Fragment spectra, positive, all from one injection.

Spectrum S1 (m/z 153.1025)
70.065 : 11 C4H8N+ loss of C4H5NO; 84.081 : 11 C5H10N+ loss of C3H3NO
86.097 : 8 C5H12N+ loss of C3HNO; 96.044 : 27 C5H6NO+ loss of C3H7N
110.060 : 26 C6H8NO+ loss of C2H5N; 113.071 : 38 C5H9N2O+ loss of C3H4
126.092 : 18 C7H12NO+ loss of HCN; 136.076 : 9 C8H10NO+ loss of NH3
138.055 : 100; 138.092 : 16
Which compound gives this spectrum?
The ion is C8H13N2O+. It comes off at 0.8 min.

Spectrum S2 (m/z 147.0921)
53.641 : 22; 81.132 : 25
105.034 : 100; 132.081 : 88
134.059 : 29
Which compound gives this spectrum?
Ion formula probably C9H11N2+. This scan alone may not settle the call. Some main peaks are unassigned, so the spectrum may be mixed. It comes off at 0.8 min.

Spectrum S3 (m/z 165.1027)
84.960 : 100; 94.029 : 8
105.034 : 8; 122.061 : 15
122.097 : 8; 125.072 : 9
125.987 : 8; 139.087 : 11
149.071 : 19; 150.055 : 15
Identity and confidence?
Ion formula probably C9H13N2O+. Some main peaks are unassigned, so the spectrum may be mixed. It comes off at 0.8 min.

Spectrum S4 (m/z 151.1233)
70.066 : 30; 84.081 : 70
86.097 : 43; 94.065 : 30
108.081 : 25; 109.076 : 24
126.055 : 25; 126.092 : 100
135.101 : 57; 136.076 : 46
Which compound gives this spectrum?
The ion is C9H15N2+. Some main peaks are unassigned, so the spectrum may be mixed. It comes off at 0.8 min.

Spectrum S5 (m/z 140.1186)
57.070 : 6 C4H9+ loss of C3H5N3; 70.066 : 12 C4H8N+ loss of C3H6N2
84.056 : 54 C3H6N3+ loss of C4H8; 94.065 : 5 C6H8N+ loss of CH6N2
96.081 : 7 C6H10N+ loss of CH4N2; 97.076 : 4 C5H9N2+ loss of C2H5N
98.060 : 8; 112.076 : 9
122.060 : 12; 140.119 : 100 C7H14N3+ precursor
Identity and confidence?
C7H14N3+; most likely C7H13N3 as [M+H]+. No structure assigned. It comes off at 0.8 min.

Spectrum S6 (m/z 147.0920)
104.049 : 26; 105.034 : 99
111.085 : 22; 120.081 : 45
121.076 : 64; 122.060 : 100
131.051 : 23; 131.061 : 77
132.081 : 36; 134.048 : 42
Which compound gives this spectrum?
Ion formula probably C9H11N2+. Some main peaks are unassigned, so the spectrum may be mixed. It comes off at 0.9 min.

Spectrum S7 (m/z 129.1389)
69.070 : 5 C5H9+ loss of C2H8N2; 70.065 : 13 C4H8N+ loss of C3H9N
72.081 : 9 C4H10N+ loss of C3H7N; 81.070 : 12
83.086 : 3 C6H11+ loss of CH6N2; 85.065 : 7
88.953 : 3; 98.060 : 8
112.113 : 16 C7H14N+ loss of NH3; 129.139 : 100 C7H17N2+ precursor
What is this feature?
C7H17N2+; most likely C7H16N2 as [M+H]+. No structure assigned. It comes off at 0.9 min.

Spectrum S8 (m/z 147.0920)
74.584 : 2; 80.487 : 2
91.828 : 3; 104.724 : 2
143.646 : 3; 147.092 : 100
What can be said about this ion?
Ion formula probably C9H11N2+. This scan alone may not settle the call. It comes off at 0.9 min.

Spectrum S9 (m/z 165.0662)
94.029 : 6 C5H4NO+ loss of C3H5NO; 94.065 : 9 C6H8N+ loss of C2HNO2
108.045 : 100 C6H6NO+ loss of C2H3NO; 120.081 : 7
122.097 : 5; 124.076 : 7
136.087 : 7; 146.061 : 17
147.092 : 4; 165.065 : 11 C8H9N2O2+ precursor
Best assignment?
C8H9N2O2+; most likely C8H8N2O2 as [M+H]+. No structure assigned. It comes off at 0.9 min.

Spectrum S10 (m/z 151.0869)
81.034 : 3 C5H5O+ loss of C3H6N2; 82.065 : 1 C5H8N+ loss of C3H3NO
95.060 : 1 C5H7N2+ loss of C3H4O; 108.081 : 1 C7H10N+ loss of HNCO
123.092 : 5 C7H11N2+ loss of CO; 124.076 : 3 C7H10NO+ loss of HCN
134.060 : 2 C8H8NO+ loss of NH3; 134.097 : 4
136.076 : 1; 151.087 : 100 C8H11N2O+ precursor
Annotation?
C8H11N2O+; most likely C8H10N2O as [M+H]+. No structure assigned. It comes off at 0.9 min.

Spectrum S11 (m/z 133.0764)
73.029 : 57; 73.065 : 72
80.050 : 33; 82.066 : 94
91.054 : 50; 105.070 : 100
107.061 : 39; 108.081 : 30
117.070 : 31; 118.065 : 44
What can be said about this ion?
Ion formula probably C8H9N2+. It comes off at 0.9 min.

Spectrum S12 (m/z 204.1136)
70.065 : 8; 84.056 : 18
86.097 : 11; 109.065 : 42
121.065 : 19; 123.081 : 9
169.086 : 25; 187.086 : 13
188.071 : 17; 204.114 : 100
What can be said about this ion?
By mass alone: 123.081 C8H11O+, 121.065 C8H9O+, 109.065 C7H9O+, 86.097 C5H12N+, 84.056 C3H6N3+, 70.065 C4H8N+. It comes off at 0.9 min.

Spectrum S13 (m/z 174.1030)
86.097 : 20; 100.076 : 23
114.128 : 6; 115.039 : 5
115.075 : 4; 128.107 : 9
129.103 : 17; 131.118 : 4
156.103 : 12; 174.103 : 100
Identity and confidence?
By mass alone: 114.128 C7H16N+, 86.097 C5H12N+. It comes off at 0.9 min.

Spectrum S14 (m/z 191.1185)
70.065 : 61 C4H8N+ loss of C7H7NO; 135.056 : 94 C7H7N2O+ loss of C4H8
148.076 : 39 C9H10NO+ loss of C2H5N; 151.087 : 64 C8H11N2O+ loss of C3H4
163.051 : 29; 165.102 : 34 C9H13N2O+ loss of C2H2
175.086 : 51; 175.123 : 31
176.070 : 49; 176.107 : 100
Annotation?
Ion formula probably C11H15N2O+. It comes off at 1.0 min.

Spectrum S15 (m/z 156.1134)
72.081 : 48 C4H10N+ loss of C3H4N2O; 84.081 : 68 C5H10N+ loss of C2H4N2O
85.065 : 51 C5H9O+ loss of C2H5N3; 86.097 : 71 C5H12N+ loss of C2H2N2O
87.100 : 54; 98.060 : 85 C5H8NO+ loss of C2H6N2
106.992 : 60; 114.092 : 55 C6H12NO+ loss of CH2N2
128.951 : 47; 140.108 : 100
Best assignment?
C7H14N3O+; most likely C7H13N3O as [M+H]+. No structure assigned. This scan alone may not settle the call. It comes off at 1.0 min.

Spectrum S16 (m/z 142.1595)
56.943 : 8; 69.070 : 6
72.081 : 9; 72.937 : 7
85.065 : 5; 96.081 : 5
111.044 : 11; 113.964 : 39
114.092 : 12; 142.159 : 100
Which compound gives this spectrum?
Ion formula probably C9H20N+. This spectrum alone may not be enough to confirm it. It comes off at 1.0 min.

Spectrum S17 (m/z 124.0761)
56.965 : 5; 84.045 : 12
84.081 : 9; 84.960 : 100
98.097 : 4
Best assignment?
Ion formula probably C7H10NO+. This scan alone may not settle the call. Some main peaks are unassigned, so the spectrum may be mixed. It comes off at 1.0 min.

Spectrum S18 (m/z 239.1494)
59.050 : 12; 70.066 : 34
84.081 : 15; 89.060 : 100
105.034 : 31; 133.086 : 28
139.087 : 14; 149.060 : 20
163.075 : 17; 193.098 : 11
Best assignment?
By mass alone: 139.087 C7H11N2O+, 133.086 C6H13O3+, 89.060 C4H9O2+, 84.081 C5H10N+, 70.066 C4H8N+, 59.050 C3H7O+. It comes off at 1.0 min.

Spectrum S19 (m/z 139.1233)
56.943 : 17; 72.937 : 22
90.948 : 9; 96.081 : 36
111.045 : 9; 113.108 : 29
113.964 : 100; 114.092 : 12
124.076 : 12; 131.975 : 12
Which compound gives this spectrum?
Ion formula probably C8H15N2+. This scan alone may not settle the call. Some main peaks are unassigned, so the spectrum may be mixed. It comes off at 1.0 min.

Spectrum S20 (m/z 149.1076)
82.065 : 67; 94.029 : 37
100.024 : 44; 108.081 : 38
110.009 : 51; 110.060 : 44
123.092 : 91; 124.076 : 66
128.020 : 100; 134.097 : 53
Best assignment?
The ion is C9H13N2+. This scan alone may not settle the call. Some main peaks are unassigned, so the spectrum may be mixed. It comes off at 1.0 min.

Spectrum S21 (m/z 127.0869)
56.050 : 12 C3H6N+ loss of C3H5NO; 67.055 : 24 C5H7+ loss of CH4N2O
71.050 : 10 C4H7O+ loss of C2H4N2; 81.070 : 12
84.045 : 17 C4H6NO+ loss of C2H5N; 84.081 : 100 C5H10N+ loss of HNCO
84.960 : 55; 98.097 : 12
110.060 : 38 C6H8NO+ loss of NH3; 127.087 : 49 C6H11N2O+ precursor
Best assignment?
C6H11N2O+; most likely C6H10N2O as [M+H]+. No structure assigned. It comes off at 1.0 min.

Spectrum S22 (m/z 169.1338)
70.066 : 100 C4H8N+ loss of C5H9NO; 71.069 : 5
100.076 : 4 C5H10NO+ loss of C4H7N; 109.065 : 4 C7H9O+ loss of C2H8N2
124.076 : 13 C7H10NO+ loss of C2H7N; 152.071 : 5
169.134 : 21 C9H17N2O+ precursor
Best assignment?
C9H17N2O+; most likely C9H16N2O as [M+H]+. No structure assigned. It comes off at 1.0 min.

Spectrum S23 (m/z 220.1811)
70.066 : 16 C4H8N+ loss of C9H14N2; 109.076 : 10 C6H9N2+ loss of C7H13N
123.092 : 100 C7H11N2+ loss of C6H11N; 124.112 : 16 C8H14N+ loss of C5H8N2
175.087 : 16; 193.170 : 20 C12H21N2+ loss of HCN
202.099 : 10; 203.082 : 9
203.118 : 16; 220.180 : 21 C13H22N3+ precursor
Identity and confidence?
Ion formula probably C13H22N3+. It comes off at 1.0 min.

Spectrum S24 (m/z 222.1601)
70.065 : 33 C4H8N+ loss of C8H12N2O; 84.081 : 10 C5H10N+ loss of C7H10N2O
120.081 : 9 C8H10N+ loss of C4H10N2O; 123.092 : 9 C7H11N2+ loss of C5H9NO
163.087 : 10 C9H11N2O+ loss of C3H9N; 177.103 : 13 C10H13N2O+ loss of C2H7N
204.114 : 35; 205.097 : 17
205.133 : 24 C12H17N2O+ loss of NH3; 222.161 : 100 C12H20N3O+ precursor
Identity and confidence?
Ion formula probably C12H20N3O+. This scan alone may not settle the call. It comes off at 1.0 min.

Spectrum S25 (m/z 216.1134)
70.065 : 61 C4H8N+ loss of C8H6N2O; 72.081 : 43 C4H10N+ loss of C8H4N2O
84.081 : 34 C5H10N+ loss of C7H4N2O; 113.071 : 30 C5H9N2O+ loss of C7H5N
172.112 : 37; 173.108 : 48 C11H13N2+ loss of HNCO
174.129 : 39; 187.087 : 34 C11H11N2O+ loss of CH3N
201.102 : 100; 202.099 : 32 C11H12N3O+ loss of CH2
Identity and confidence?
Ion formula probably C12H14N3O+. It comes off at 1.0 min.

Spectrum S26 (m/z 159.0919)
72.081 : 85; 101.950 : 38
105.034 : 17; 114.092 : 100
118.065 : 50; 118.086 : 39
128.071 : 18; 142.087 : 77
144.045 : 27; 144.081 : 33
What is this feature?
Ion formula probably C10H11N2+. Some main peaks are unassigned, so the spectrum may be mixed. It comes off at 1.0 min.

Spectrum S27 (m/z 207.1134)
70.066 : 15 C4H8N+ loss of C7H7NO2; 84.081 : 15 C5H10N+ loss of C6H5NO2
120.045 : 14 C7H6NO+ loss of C4H9NO; 120.081 : 28 C8H10N+ loss of C3H5NO2
161.107 : 15 C10H13N2+ loss of CH2O2; 189.066 : 19
189.102 : 23 C11H13N2O+ loss of H2O; 190.123 : 28
191.118 : 41; 207.113 : 100 C11H15N2O2+ precursor
What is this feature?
The ion is C11H15N2O2+. It comes off at 1.0 min.

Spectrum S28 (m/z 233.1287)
70.065 : 6 C4H8N+ loss of C9H9NO2; 84.081 : 4 C5H10N+ loss of C8H7NO2
86.060 : 11 C4H8NO+ loss of C9H9NO; 96.081 : 4 C6H10N+ loss of C7H7NO2
100.075 : 5 C5H10NO+ loss of C8H7NO; 111.055 : 4 C5H7N2O+ loss of C8H10O
120.080 : 9 C8H10N+ loss of C5H7NO2; 206.130 : 28
215.117 : 10; 233.128 : 100 C13H17N2O2+ precursor
Best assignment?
Ion formula probably C13H17N2O2+. It comes off at 1.0 min.

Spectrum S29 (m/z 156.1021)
70.066 : 23 C4H8N+ loss of C4H6O2; 83.049 : 19 C5H7O+ loss of C3H7NO
98.060 : 100 C5H8NO+ loss of C3H6O; 106.992 : 19
112.076 : 16 C6H10NO+ loss of C2H4O; 125.003 : 19
126.055 : 8 C6H8NO2+ loss of C2H6; 128.951 : 16
140.017 : 7; 140.107 : 31
Which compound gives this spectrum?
C8H14NO2+; most likely C8H13NO2 as [M+H]+. No structure assigned. It comes off at 1.1 min.

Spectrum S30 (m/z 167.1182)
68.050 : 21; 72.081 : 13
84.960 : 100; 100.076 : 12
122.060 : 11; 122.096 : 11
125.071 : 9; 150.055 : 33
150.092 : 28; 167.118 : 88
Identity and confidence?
The ion is C9H15N2O+. It comes off at 1.1 min.

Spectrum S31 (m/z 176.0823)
61.943 : 1; 109.076 : 2 C6H9N2+ loss of C3HNO
111.023 : 1; 133.076 : 1 C8H9N2+ loss of HNCO
134.071 : 1 C7H8N3+ loss of C2H2O; 149.071 : 1 C8H9N2O+ loss of HCN
158.096 : 1; 176.082 : 100 C9H10N3O+ precursor
Which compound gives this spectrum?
C9H10N3O+; most likely C9H9N3O as [M+H]+. No structure assigned. It comes off at 1.1 min.
Candidates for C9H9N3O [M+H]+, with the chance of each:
12% 4-methyl-1,3-dihydropyrido[3,4-b][1,4]diazepin-2-one, CC1=Nc2cnccc2NC(=O)C1
9% 2-imino-8-methylpyrido[1,2-a]pyrimidin-4-one, CC1=CC2=NC(=N)CC(=O)N2C=C1
7% 2-imino-7-methylpyrido[1,2-a]pyrimidin-4-one, CC1=CN2C(=O)CC(=N)N=C2C=C1
72% none of these

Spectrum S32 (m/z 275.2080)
70.065 : 9 C4H8N+; 72.081 : 4 C4H10N+
86.097 : 100 C5H12N+ loss of C7H15N3O3; 131.119 : 6 C6H15N2O+ loss of C6H12N2O2
188.107 : 5; 213.124 : 7
Which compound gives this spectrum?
Ion formula probably C12H27N4O3+. It comes off at 1.1 min.

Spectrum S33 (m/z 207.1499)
70.066 : 25 C4H8N+ loss of C8H11NO; 109.076 : 31 C6H9N2+ loss of C6H10O
110.060 : 12 C6H8NO+ loss of C6H11N; 110.097 : 28 C7H12N+ loss of C5H7NO
123.092 : 13 C7H11N2+ loss of C5H8O; 136.040 : 25
189.102 : 20; 190.122 : 26
191.118 : 16 C11H15N2O+ loss of CH4; 207.148 : 100 C12H19N2O+ precursor
Which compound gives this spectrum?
C12H19N2O+; most likely C12H18N2O as [M+H]+. No structure assigned. It comes off at 1.1 min.

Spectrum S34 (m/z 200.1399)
72.081 : 12 C4H10N+ loss of C5H8N2O2; 126.092 : 7 C7H12NO+ loss of C2H6N2O
128.951 : 9; 129.103 : 10 C6H13N2O+ loss of C3H5NO
130.967 : 6; 139.111 : 8
140.144 : 8; 154.086 : 9 C8H12NO2+ loss of CH6N2
168.114 : 54 C8H14N3O+ loss of CH4O; 200.140 : 100 C9H18N3O2+ precursor
Which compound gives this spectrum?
Ion formula probably C9H18N3O2+. This ion alone may not settle the call. It comes off at 1.1 min.

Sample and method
Species: Homo sapiens
Instrument: Q Exactive
Material: tooth crown (enamel and dentin)
Treatment: hydrogen peroxide bleaching
Method: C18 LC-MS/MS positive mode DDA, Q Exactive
Dataset: phase 3 300 human teeth samples
Accession: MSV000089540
